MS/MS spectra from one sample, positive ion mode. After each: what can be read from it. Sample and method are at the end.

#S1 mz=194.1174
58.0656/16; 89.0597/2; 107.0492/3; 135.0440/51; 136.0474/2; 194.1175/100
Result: [M]+ of C11H16NO2; best candidate, uncertain: (4-carboxyphenyl)methyl-trimethylazanium, C[N+](C)(C)Cc1ccc(C(=O)O)cc1. Confidence 0.58. Retention time: 249 s.
Structure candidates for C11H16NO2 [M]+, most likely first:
  (4-carboxyphenyl)methyl-trimethylazanium, C[N+](C)(C)Cc1ccc(C(=O)O)cc1 (58%)
  (3-carboxyphenyl)methyl-trimethylazanium, C[N+](C)(C)Cc1cccc(C(=O)O)c1 (6%)
  something else (36%)
Annotated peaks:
  58.0656 = C3H8N+
  107.0492 = C7H7O+ (C4H9NO lost)
  135.0440 = C8H7O2+ (C3H9N lost)
  194.1175 = C11H16NO2+ precursor

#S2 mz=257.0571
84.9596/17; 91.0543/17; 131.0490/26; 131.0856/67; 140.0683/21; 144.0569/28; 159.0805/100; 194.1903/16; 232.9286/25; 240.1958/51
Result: Neutral losses: H3PO4 to 159.0805. Low-mass fragments fit 131.0856 C10H11+, 91.0543 C7H7+. Commonly read as 91.0543 (benzyl or tropylium), though other structures fit. Retention time: 246 s.

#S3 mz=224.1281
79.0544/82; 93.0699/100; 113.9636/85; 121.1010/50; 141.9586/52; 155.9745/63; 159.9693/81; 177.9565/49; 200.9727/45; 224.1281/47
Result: Tentative composition C12H18NO3+. Much of the strong signal is not assigned to this ion. Retention time: 250 s.

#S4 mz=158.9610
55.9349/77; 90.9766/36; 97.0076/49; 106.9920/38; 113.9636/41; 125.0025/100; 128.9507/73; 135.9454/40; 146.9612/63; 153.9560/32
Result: Likely inorganic or metal-containing ion. Confidence 0.80. Retention time: 249 s.

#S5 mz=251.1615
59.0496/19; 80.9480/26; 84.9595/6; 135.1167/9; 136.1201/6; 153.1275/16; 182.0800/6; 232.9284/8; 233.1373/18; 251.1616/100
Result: Tentative composition C13H24NaO3+. This ion alone may not settle the call. Retention time: 247 s.

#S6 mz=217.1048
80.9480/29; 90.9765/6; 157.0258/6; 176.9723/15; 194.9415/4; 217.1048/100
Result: Likely inorganic or metal-containing ion. This scan alone may not settle the call. Confidence 0.78. Retention time: 245 s.

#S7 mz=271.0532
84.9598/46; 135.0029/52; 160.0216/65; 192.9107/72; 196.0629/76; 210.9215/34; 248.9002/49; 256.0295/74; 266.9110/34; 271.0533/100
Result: Tentative composition C14H11N2O2S+. This ion alone may not settle the call. Much of the strong signal is not assigned to this ion. Retention time: 252 s.

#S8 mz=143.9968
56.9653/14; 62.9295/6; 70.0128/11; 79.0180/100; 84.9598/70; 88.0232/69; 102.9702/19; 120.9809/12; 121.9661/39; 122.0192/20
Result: Likely inorganic or metal-containing ion. This scan alone may not settle the call. Confidence 0.78. Retention time: 253 s.

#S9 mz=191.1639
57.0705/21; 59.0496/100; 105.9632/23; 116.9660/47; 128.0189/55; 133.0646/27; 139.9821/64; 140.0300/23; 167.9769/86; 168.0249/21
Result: Likely formula C10H22O3 ([M+H]+, ion C10H23O3+). Much of the strong signal is not assigned to this ion. Retention time: 245 s.

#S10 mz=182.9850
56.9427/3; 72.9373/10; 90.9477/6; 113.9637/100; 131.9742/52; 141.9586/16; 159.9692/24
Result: Likely inorganic or metal-containing ion. Confidence 0.80. Retention time: 245 s.

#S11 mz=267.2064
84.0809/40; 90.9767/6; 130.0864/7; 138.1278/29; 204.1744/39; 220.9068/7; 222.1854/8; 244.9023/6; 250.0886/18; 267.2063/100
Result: [M+H]+ of C15H26N2O2; best candidate, uncertain: 2-amino-6-(2-pentylpyrrol-1-yl)hexanoic acid, CCCCCc1cccn1CCCCC(N)C(=O)O. Likely class: Carboxylic acids and derivatives. Confidence 0.61. Retention time: 251 s.
Structure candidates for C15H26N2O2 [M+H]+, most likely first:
  2-amino-6-(2-pentylpyrrol-1-yl)hexanoic acid, CCCCCc1cccn1CCCCC(N)C(=O)O (61%)
  CCCC=CCC=CC=NCCCCC(N)C(=O)O (in silico) (3%)
  something else (36%)
Annotated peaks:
  84.0809 = C5H10N+
  130.0864 = C6H12NO2+
  138.1278 = C9H16N+
  204.1744 = C14H22N+ (CH5NO2 lost)
  222.1854 = C14H24NO+ (CH3NO lost)
  267.2063 = C15H27N2O2+ precursor

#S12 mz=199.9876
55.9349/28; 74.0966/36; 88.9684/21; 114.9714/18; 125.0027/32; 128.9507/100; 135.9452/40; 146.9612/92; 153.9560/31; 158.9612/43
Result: Likely inorganic or metal-containing ion. Confidence 0.80. Retention time: 252 s.

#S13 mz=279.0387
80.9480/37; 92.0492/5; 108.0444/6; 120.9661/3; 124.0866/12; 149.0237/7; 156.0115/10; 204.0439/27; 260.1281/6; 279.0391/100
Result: Low-mass fragments fit 124.0866 C6H10N3+, 108.0444 C6H6NO+, 92.0492 C6H6N+. Retention time: 245 s.

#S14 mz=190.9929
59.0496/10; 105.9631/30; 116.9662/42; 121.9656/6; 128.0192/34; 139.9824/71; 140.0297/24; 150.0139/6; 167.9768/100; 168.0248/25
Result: Likely inorganic or metal-containing ion. Confidence 0.80. Retention time: 249 s.

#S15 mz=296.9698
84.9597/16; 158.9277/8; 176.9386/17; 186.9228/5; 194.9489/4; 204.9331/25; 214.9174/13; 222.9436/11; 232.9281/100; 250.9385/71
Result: Likely inorganic or metal-containing ion. Confidence 0.80. Retention time: 252 s.
